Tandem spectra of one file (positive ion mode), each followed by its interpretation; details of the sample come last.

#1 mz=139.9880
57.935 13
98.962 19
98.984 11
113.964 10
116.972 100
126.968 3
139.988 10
Reads as nickel adduct ion (NiC4H6N2+). Confidence 0.60. RT 11.3 min.

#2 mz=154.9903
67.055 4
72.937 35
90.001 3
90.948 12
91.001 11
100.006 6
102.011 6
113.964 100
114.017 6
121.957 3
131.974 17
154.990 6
Reads as inorganic or metal-containing ion. Confidence 0.80. RT 11.3 min.

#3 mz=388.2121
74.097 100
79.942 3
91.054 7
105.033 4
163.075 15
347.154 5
Best ion formula, uncertain: C22H30NO5+. A better scan would help confirm this. Confidence 0.88. RT 11.2 min.

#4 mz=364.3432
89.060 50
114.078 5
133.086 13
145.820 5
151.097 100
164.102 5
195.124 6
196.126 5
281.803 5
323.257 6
Likely formula C20H42O4 ([M+NH4]+, ion C20H46NO4+). Likely class: Organooxygen compounds. Confidence 0.77. RT 11.5 min.
Candidates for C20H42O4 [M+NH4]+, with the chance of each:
2-[2-(2-tetradecoxyethoxy)ethoxy]ethanol, CCCCCCCCCCCCCCOCCOCCOCCO, p=0.51
2-[2-(2-tetradecan-2-yloxyethoxy)ethoxy]ethanol, CCCCCCCCCCCCC(C)OCCOCCOCCO, p=0.05
other, p=0.44

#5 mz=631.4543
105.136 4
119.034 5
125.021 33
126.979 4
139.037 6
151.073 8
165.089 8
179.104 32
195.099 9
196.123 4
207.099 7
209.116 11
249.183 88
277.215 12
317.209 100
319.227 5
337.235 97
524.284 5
Ranked ion formulas (unconfirmed): C36H64NaO7+ (87% of fragment height). RT 11.2 min.

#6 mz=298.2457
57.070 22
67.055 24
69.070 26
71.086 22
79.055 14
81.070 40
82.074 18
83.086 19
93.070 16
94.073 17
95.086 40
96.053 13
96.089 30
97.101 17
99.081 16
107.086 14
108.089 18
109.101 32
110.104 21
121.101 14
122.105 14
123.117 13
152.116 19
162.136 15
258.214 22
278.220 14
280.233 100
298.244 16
Ion formula C18H33O3+; adduct and structure open. What was isolated is the M+1 isotope of that ion. RT 11.2 min.

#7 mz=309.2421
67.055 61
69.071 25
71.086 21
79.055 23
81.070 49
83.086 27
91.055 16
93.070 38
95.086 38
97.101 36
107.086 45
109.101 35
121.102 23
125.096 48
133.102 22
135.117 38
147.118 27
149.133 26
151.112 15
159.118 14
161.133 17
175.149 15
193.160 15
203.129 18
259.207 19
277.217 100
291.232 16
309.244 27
Assigned ions: 277.217 C18H29O2+, 125.096 C8H13O+, 107.086 C8H11+, 95.086 C7H11+, 81.070 C6H9+, 67.055 C5H7+. Tentatively the lipid FA 18:3;O methyl ester (C19H32O3, [M+H]+). Confidence 0.63. RT 11.2 min.

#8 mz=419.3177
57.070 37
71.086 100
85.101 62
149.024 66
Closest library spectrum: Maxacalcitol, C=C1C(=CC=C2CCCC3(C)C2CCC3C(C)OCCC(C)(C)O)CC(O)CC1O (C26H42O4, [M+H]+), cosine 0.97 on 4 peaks; too weak to name it. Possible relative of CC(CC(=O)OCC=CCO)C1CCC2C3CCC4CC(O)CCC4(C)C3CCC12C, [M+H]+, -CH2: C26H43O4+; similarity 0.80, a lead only. Fragments with one fitting formula: 85.101 C6H13+, 71.086 C5H11+, 57.070 C4H9+. RT 11.2 min.

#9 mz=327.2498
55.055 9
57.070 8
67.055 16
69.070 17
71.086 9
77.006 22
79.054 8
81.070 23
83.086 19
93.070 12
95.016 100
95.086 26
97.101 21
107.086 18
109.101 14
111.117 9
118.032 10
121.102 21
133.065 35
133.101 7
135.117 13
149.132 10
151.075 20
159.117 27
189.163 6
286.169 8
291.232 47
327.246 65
Fragments with one fitting formula: 97.101 C7H13+, 95.086 C7H11+, 81.070 C6H9+. RT 11.3 min.

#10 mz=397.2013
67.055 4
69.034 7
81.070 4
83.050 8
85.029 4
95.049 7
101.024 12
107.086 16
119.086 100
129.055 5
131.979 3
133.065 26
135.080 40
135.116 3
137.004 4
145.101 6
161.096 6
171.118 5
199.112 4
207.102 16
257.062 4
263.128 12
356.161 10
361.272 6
Assigned ions: 135.080 C9H11O+, 133.065 C9H9O+, 119.086 C9H11+, 107.086 C8H11+. Likely formula C24H28O5 ([M+H]+, ion C24H29O5+). Confidence 0.71. RT 11.3 min.

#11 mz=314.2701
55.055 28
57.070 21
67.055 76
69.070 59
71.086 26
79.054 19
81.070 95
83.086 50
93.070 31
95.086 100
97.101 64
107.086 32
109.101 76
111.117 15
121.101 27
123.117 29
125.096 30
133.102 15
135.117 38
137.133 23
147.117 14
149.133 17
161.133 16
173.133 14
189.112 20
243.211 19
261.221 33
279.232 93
Fragments: 279.232 C18H31O2+, 95.086 C7H11+, 81.070 C6H9+. Tentatively the lipid FA 18:2;O (C18H32O3, [M+NH4]+). Confidence 0.62. RT 11.4 min.

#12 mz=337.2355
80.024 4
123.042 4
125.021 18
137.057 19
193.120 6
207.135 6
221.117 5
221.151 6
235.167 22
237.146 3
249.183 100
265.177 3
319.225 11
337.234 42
Best ion formula, uncertain: C18H34NaO4+. A better scan would help confirm this. Confidence 0.73. RT 11.1 min.

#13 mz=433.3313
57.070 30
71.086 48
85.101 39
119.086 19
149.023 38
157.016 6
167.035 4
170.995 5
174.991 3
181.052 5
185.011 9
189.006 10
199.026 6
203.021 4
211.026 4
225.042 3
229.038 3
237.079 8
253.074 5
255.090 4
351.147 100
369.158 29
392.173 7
Fragment formulas: 149.023 C8H5O3+, 85.101 C6H13+, 71.086 C5H11+. Ion formula C27H45O4+; adduct and structure open. Likely class: Benzene and substituted derivatives. Confidence 0.98. RT 11.2 min.

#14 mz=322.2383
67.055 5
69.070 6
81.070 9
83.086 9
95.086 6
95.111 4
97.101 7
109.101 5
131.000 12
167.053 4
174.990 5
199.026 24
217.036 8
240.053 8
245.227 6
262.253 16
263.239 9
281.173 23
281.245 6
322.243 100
Fragments with one fitting formula: 97.101 C7H13+, 83.086 C6H11+, 81.070 C6H9+. RT 11.1 min.

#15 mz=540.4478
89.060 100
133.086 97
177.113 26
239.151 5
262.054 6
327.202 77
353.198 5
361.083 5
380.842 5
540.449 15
[M+NH4]+ of C28H58O8; a weak lead is CCCCCCCCCCCCCCOCCOCCOCCOCCOCCOCCOCCO or something close to it. Likely class: Organooxygen compounds. Confidence 0.60. RT 11.4 min.
Candidates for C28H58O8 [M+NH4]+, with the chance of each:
CCCCCCCCCCCCCCOCCOCCOCCOCCOCCOCCOCCO, p=0.60
other, p=0.40

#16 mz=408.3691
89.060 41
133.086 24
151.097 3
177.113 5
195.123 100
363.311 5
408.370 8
Peaks explained: 363.311 C20H43O5+, 195.123 C8H19O5+. Likely formula C22H46O5 ([M+NH4]+, ion C22H50NO5+). Likely class: Organooxygen compounds. Confidence 0.84. RT 11.5 min.
Candidates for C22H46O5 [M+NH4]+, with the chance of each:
2-[2-[2-(2-tetradecoxyethoxy)ethoxy]ethoxy]ethanol, CCCCCCCCCCCCCCOCCOCCOCCOCCO, p=0.30
CCCCCCCCCCCCC(C)OCCOCCOCCOCCO (in silico), p=0.03
other, p=0.67

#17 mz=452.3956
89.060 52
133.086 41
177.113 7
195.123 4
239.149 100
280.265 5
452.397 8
Peaks explained: 239.149 C10H23O6+, 195.123 C8H19O5+. [M+NH4]+ of C24H50O6; probably CCCCCCCCCCCCCCOCCOCCOCCOCCOCCO or a near isomer. Likely class: Organooxygen compounds. Confidence 0.74. RT 11.4 min.
Candidates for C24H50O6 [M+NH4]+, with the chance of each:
CCCCCCCCCCCCCCOCCOCCOCCOCCOCCO, p=0.74
other, p=0.26

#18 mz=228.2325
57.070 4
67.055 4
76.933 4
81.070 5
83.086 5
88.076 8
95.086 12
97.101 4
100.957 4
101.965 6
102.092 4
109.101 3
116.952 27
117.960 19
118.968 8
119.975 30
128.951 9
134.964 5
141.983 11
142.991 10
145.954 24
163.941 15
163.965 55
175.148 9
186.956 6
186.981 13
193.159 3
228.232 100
Main product ions: 102.092 C5H12NO+, 95.086 C7H11+, 88.076 C4H10NO+, 83.086 C6H11+, 81.070 C6H9+, 57.070 C4H9+. Ion formula C14H30NO+; adduct and structure open. Some main peaks are unassigned, so the spectrum may be mixed. RT 11.4 min.

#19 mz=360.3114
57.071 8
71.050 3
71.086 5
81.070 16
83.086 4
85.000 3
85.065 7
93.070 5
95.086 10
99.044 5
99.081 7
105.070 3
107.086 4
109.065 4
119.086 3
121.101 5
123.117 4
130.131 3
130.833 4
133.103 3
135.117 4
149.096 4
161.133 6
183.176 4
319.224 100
Fragments with one fitting formula: 95.086 C7H11+, 85.065 C5H9O+, 81.070 C6H9+. RT 11.3 min.

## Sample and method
Mass spectrometer: Q Exactive
Method: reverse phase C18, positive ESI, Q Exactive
Extract: methanol-water 1:1
Material: Tomato
Dataset: Burger ingredients common human diet
MassIVE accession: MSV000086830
